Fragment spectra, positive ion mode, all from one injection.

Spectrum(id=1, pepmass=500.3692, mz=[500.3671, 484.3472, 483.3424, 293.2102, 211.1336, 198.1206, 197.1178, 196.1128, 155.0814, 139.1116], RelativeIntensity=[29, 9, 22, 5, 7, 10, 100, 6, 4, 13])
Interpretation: Tentative formulas, best first: C26H50N3O6+ 0.59. If C26H50N3O6+: fragment formulas: 483.3424 C26H47N2O6+, 293.2102 C18H29O3+, 211.1336 C12H19O3+, 197.1178 C11H17O3+, 196.1128 C14H14N+, 155.0814 C7H11N2O2+, 139.1116 C9H15O+. Precursor loses NH3 to 483.3424. Retention 4.0 min.

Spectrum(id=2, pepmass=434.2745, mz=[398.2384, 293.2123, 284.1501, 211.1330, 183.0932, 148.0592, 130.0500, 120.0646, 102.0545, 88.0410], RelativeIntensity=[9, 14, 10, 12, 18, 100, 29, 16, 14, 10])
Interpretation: Low-mass fragments fit 130.0500 C5H8NO3+, 102.0545 C4H8NO2+. Retention 4.0 min.

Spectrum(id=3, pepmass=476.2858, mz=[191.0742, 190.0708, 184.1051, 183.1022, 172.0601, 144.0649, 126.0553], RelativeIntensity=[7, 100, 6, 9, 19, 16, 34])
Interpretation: Low-mass fragments fit 144.0649 C6H10NO3+, 126.0553 C6H8NO2+. Retention 4.2 min.

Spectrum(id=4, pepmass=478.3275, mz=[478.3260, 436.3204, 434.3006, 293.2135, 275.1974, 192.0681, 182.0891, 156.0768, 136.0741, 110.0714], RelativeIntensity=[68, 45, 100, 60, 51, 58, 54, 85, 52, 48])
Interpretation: Ion formula probably C26H44N3O5+. This scan alone may not settle the call. Retention 4.6 min.

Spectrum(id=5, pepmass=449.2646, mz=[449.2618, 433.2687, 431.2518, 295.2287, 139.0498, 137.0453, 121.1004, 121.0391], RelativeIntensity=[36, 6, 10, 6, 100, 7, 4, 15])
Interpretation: Low-mass fragments fit 139.0498 C6H7N2O2+, 137.0453 C5H5N4O+. Retention 4.9 min.

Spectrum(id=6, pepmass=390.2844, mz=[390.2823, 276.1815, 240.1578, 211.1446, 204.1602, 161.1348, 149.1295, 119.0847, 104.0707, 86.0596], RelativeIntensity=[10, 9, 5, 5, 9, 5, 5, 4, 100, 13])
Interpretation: Ion formula probably C20H40NO6+. Retention 4.1 min.
Peak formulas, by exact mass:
- 86.0596 C4H8NO+
- 104.0707 C4H10NO2+
- 119.0847 C9H11+
- 204.1602 C10H22NO3+ (C10H18O3 lost)
- 390.2823 C20H40NO6+ precursor

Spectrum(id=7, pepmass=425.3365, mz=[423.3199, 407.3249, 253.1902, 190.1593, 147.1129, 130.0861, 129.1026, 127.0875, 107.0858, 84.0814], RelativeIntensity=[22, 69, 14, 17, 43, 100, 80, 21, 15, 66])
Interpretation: C24H45N2O4+; most likely C24H44N2O4 as [M+H]+. No structure assigned. Retention 5.0 min.
Peak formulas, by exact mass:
- 84.0814 C5H10N+
- 107.0858 C8H11+
- 127.0875 C6H11N2O+
- 129.1026 C6H13N2O+
- 130.0861 C6H12NO2+
- 147.1129 C6H15N2O2+
- 190.1593 C13H20N+
- 253.1902 C14H25N2O2+ (C10H20O2 lost)

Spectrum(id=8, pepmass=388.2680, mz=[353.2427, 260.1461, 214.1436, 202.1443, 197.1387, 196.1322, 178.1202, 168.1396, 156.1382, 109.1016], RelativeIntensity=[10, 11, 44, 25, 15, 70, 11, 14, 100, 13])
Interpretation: Ion formula probably C20H38NO6+. Retention 4.5 min.
Peak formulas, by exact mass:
- 109.1016 C8H13+
- 156.1382 C9H18NO+
- 196.1322 C11H18NO2+ (C9H20O4 lost)
- 202.1443 C10H20NO3+ (C10H18O3 lost)
- 214.1436 C11H20NO3+ (C9H18O3 lost)

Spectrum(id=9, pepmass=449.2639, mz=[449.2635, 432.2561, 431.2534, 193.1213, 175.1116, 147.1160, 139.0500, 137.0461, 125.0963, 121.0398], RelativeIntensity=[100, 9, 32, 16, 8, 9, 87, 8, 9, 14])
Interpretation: Precursor loses H2O to 431.2534. Low-mass fragments fit 139.0500 C6H7N2O2+, 125.0963 C8H13O+. Retention 5.1 min.

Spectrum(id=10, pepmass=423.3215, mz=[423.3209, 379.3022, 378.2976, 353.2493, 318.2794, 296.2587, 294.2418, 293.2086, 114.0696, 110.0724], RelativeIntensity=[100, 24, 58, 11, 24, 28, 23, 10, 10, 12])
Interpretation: Ion formula probably C24H43N2O4+. This scan alone may not settle the call. Retention 4.4 min.

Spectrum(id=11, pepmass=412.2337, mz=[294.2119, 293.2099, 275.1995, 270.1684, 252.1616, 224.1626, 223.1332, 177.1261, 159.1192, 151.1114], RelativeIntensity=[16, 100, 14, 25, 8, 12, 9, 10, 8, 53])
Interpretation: Ion formula probably C21H34NO7+. This scan alone may not settle the call. Retention 5.0 min.
Peak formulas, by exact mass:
- 151.1114 C10H15O+
- 223.1332 C13H19O3+ (C8H15NO4 lost)
- 275.1995 C18H27O2+ (C3H7NO5 lost)
- 293.2099 C18H29O3+ (C3H5NO4 lost)

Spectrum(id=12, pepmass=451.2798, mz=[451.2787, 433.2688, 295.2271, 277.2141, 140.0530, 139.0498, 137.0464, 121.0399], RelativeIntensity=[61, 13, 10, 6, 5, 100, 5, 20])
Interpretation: Ion formula probably C24H39N2O6+. Retention 4.8 min.
Peak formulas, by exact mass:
- 121.0399 C6H5N2O+
- 139.0498 C6H7N2O2+
- 295.2271 C18H31O3+ (C6H8N2O3 lost)
- 433.2688 C24H37N2O5+ (H2O lost)
- 451.2787 C24H39N2O6+ precursor

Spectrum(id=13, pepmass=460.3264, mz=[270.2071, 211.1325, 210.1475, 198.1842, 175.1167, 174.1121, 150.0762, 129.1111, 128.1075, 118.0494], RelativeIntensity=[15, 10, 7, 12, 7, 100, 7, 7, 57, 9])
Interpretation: Ion formula probably C24H46NO7+. Retention 4.5 min.
Peak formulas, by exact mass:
- 118.0494 C4H8NO3+
- 128.1075 C7H14NO+
- 150.0762 C5H12NO4+
- 174.1121 C8H16NO3+
- 198.1842 C12H24NO+
- 211.1325 C12H19O3+
- 270.2071 C15H28NO3+ (C9H18O4 lost)

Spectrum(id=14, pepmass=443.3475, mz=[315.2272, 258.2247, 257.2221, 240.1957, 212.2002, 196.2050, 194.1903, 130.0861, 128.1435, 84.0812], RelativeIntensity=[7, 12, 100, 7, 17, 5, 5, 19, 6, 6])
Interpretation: Tentative formulas, best first: C24H47N2O5+ 0.68. If right, neutral C24H46N2O5, [M+H]+. If C24H47N2O5+: fragment formulas: 315.2272 C16H31N2O4+, 257.2221 C14H29N2O2+, 240.1957 C14H26NO2+, 212.2002 C13H26NO+, 196.2050 C13H26N+, 194.1903 C13H24N+, 130.0861 C6H12NO2+, 128.1435 C8H18N+, 84.0812 C5H10N+. Retention 4.4 min.

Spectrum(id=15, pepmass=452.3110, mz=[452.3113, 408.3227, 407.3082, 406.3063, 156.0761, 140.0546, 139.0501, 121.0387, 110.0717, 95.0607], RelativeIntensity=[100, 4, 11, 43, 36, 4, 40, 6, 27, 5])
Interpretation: C24H42N3O5+; most likely C24H41N3O5 as [M+H]+. No structure assigned. Retention 4.4 min.
Peak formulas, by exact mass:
- 95.0607 C5H7N2+
- 110.0717 C5H8N3+
- 121.0387 C6H5N2O+
- 139.0501 C6H7N2O2+
- 156.0761 C6H10N3O2+
- 406.3063 C23H40N3O3+ (CH2O2 lost)
- 408.3227 C23H42N3O3+ (CO2 lost)
- 452.3113 C24H42N3O5+ precursor
Chance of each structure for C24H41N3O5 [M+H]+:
- O=C(O)CCCCCCCCCCCCCCCCC(=O)NC(Cc1cnc[nH]1)C(=O)O (in silico), p=14%
- O=C(CCCCCCCC1OC1CCCCCCCCO)NC(Cc1cnc[nH]1)C(=O)O (in silico), p=6%
- other, p=80%

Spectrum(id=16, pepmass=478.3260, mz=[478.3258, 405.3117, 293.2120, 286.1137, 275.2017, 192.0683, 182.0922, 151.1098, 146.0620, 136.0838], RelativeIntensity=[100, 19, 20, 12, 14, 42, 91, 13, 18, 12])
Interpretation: Ion formula probably C26H44N3O5+. This scan alone may not settle the call. Retention 4.5 min.
Peak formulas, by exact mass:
- 151.1098 C8H13N3+•
- 182.0922 C8H12N3O2+
- 192.0683 C13H8N2+•
- 293.2120 C18H29O3+ (C8H15N3O2 lost)
- 405.3117 C24H41N2O3+ (C2H3NO2 lost)
- 478.3258 C26H44N3O5+ precursor

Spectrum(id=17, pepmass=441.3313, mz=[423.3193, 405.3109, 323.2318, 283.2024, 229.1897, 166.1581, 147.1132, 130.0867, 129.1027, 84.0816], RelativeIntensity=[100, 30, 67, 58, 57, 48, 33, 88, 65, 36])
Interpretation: Ion formula probably C24H45N2O5+. Retention 4.6 min.
Peak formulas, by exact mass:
- 84.0816 C5H10N+
- 129.1027 C6H13N2O+
- 130.0867 C6H12NO2+
- 147.1132 C6H15N2O2+
- 166.1581 C11H20N+
- 283.2024 C15H27N2O3+ (C9H18O2 lost)
- 323.2318 C18H31N2O3+ (C6H14O2 lost)
- 405.3109 C24H41N2O3+ (2 H2O lost)

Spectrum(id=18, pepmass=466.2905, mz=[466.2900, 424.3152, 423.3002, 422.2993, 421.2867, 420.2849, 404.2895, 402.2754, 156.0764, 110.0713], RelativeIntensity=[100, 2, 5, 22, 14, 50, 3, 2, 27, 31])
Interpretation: Ion formula probably C24H40N3O6+. Retention 4.2 min.
Peak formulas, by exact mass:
- 110.0713 C5H8N3+
- 156.0764 C6H10N3O2+
- 402.2754 C23H36N3O3+ (CH2O2 + H2O lost)
- 404.2895 C23H38N3O3+ (CH2O3 lost)
- 420.2849 C23H38N3O4+ (CH2O2 lost)
- 466.2900 C24H40N3O6+ precursor

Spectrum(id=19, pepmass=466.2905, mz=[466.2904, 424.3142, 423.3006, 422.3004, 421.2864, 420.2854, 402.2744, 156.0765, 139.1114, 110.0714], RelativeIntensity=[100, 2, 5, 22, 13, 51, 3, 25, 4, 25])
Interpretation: Ion formula probably C24H40N3O6+. Retention 4.1 min.
Peak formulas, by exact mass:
- 110.0714 C5H8N3+
- 139.1114 C9H15O+
- 156.0765 C6H10N3O2+
- 402.2744 C23H36N3O3+ (CH2O2 + H2O lost)
- 420.2854 C23H38N3O4+ (CH2O2 lost)
- 422.3004 C23H40N3O4+ (CO2 lost)
- 466.2904 C24H40N3O6+ precursor

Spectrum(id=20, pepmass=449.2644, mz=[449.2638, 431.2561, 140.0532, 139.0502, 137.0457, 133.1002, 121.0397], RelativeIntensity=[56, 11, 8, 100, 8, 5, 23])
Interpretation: Low-mass fragments fit 139.0502 C6H7N2O2+, 137.0457 C5H5N4O+. Retention 5.0 min.

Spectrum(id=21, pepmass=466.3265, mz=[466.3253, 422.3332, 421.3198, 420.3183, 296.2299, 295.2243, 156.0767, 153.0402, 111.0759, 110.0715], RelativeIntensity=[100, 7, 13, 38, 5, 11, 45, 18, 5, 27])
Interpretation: Ion formula probably C25H44N3O5+. Retention 4.9 min.

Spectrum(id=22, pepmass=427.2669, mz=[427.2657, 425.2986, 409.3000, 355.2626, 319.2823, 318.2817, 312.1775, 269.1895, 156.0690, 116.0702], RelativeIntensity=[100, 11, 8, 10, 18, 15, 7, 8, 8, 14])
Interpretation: Low-mass fragments fit 116.0702 C5H10NO2+. Retention 4.6 min.

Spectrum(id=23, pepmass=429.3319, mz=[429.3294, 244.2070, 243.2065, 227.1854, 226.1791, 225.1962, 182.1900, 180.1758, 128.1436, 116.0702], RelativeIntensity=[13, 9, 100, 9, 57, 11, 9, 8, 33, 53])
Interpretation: Tentative formulas, best first: C23H45N2O5+ 0.58. If right, neutral C23H44N2O5, [M+H]+. If C23H45N2O5+: fragments: 243.2065 C13H27N2O2+, 226.1791 C13H24NO2+, 225.1962 C13H25N2O+, 182.1900 C12H24N+, 128.1436 C8H18N+, 116.0702 C5H10NO2+. Retention 4.3 min.

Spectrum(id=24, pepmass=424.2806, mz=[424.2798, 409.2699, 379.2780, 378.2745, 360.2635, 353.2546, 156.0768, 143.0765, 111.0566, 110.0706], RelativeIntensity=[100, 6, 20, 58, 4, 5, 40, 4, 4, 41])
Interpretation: C22H38N3O5+; most likely C22H37N3O5 as [M+H]+. No structure assigned. Likely class: Carboxylic acids and derivatives. Retention 4.0 min.
Peak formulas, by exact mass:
- 110.0706 C5H8N3+
- 156.0768 C6H10N3O2+
- 360.2635 C21H34N3O2+ (CH2O2 + H2O lost)
- 378.2745 C21H36N3O3+ (CH2O2 lost)
- 424.2798 C22H38N3O5+ precursor
Chance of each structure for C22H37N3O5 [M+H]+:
- O=C(O)CCCCCCCCCCCCCCC(=O)NC(Cc1cnc[nH]1)C(=O)O (in silico), p=20%
- other, p=80%

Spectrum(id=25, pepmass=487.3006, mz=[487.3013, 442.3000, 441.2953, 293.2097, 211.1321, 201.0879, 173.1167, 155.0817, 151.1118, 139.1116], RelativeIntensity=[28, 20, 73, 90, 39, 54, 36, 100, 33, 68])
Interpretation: Precursor loses CH2O2 to 441.2953. Low-mass fragments fit 155.0817 C7H11N2O2+, 151.1118 C10H15O+, 139.1116 C9H15O+. Retention 4.4 min.

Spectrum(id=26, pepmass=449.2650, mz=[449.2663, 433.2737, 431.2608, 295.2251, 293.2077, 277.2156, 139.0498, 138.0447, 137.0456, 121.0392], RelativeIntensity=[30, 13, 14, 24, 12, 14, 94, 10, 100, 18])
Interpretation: Low-mass fragments fit 139.0498 C6H7N2O2+, 137.0456 C5H5N4O+. Retention 4.9 min.

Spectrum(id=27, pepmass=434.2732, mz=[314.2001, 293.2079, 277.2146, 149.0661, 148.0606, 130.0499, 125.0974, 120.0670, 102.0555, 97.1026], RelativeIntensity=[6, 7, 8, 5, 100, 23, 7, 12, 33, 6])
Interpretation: Low-mass fragments fit 148.0606 C5H10NO4+, 130.0499 C5H8NO3+, 102.0555 C4H8NO2+. Retention 4.2 min.

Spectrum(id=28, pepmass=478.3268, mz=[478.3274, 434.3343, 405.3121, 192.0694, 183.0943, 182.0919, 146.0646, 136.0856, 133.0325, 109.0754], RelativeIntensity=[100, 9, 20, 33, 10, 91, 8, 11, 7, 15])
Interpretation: Ion formula probably C26H44N3O5+. Retention 4.6 min.
Peak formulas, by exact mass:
- 109.0754 C6H9N2+
- 182.0919 C8H12N3O2+
- 405.3121 C24H41N2O3+ (C2H3NO2 lost)
- 478.3274 C26H44N3O5+ precursor

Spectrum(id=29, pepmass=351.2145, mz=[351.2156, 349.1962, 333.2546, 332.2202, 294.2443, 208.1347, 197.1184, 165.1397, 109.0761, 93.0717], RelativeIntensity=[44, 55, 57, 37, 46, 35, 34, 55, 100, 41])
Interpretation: Low-mass fragments fit 109.0761 C6H9N2+. Retention 4.5 min.

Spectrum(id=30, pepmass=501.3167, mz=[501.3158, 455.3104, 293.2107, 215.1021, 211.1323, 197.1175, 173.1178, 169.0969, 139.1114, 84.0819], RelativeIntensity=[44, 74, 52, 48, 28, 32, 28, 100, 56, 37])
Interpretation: Ion formula probably C25H45N2O8+. Retention 4.4 min.
Peak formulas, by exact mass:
- 139.1114 C9H15O+
- 169.0969 C8H13N2O2+
- 173.1178 C9H17O3+
- 197.1175 C11H17O3+
- 211.1323 C12H19O3+
- 215.1021 C9H15N2O4+
- 293.2107 C18H29O3+
- 455.3104 C24H43N2O6+ (CH2O2 lost)
- 501.3158 C25H45N2O8+ precursor

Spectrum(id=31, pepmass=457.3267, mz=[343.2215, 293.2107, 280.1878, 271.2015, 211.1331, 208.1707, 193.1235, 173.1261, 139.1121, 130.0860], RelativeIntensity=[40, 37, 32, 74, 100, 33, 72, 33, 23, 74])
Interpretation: Tentative formulas, best first: C24H45N2O6+ 0.73. If right, neutral C24H44N2O6, [M+H]+. If C24H45N2O6+: main product ions: 343.2215 C17H31N2O5+, 293.2107 C18H29O3+, 271.2015 C14H27N2O3+, 211.1331 C12H19O3+, 139.1121 C9H15O+, 130.0860 C6H12NO2+. Retention 4.1 min.

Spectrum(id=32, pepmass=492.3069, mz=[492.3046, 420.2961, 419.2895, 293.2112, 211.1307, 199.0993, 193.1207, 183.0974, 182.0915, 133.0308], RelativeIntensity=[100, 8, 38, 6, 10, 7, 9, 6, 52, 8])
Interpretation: Ion formula probably C26H42N3O6+. This spectrum alone may not be enough to confirm it. Retention 4.3 min.
Peak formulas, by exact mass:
- 182.0915 C8H12N3O2+
- 193.1207 C10H15N3O+•
- 199.0993 C13H13NO+•
- 211.1307 C10H17N3O2+•
- 293.2112 C18H29O3+ (C8H13N3O3 lost)
- 419.2895 C24H39N2O4+ (C2H3NO2 lost)
- 492.3046 C26H42N3O6+ precursor

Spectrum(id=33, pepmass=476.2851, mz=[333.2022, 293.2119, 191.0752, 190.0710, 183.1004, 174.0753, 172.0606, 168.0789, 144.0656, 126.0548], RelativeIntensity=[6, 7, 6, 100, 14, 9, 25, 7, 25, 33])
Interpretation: Low-mass fragments fit 172.0606 C7H10NO4+, 144.0656 C6H10NO3+, 126.0548 C6H8NO2+. Retention 4.1 min.

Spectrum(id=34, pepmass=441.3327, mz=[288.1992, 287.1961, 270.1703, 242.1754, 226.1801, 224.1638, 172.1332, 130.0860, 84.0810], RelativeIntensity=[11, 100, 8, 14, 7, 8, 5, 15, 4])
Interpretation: Tentative formulas, best first: C24H45N2O5+ 0.29. Low-mass fragments fit 130.0860 C6H12NO2+. Retention 4.5 min.

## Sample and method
Source: Mus musculus
MS platform: impact
Sample: extract: methanol-water (1:1); health: healthy; material: caecum tissue; method: C18 RP-UHPLC, Bruker Maxis Impact, positive ESI
Dataset: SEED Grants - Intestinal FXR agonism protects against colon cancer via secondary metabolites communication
Tags: SEED Grants, Mouse, GNPS, Metabolomics
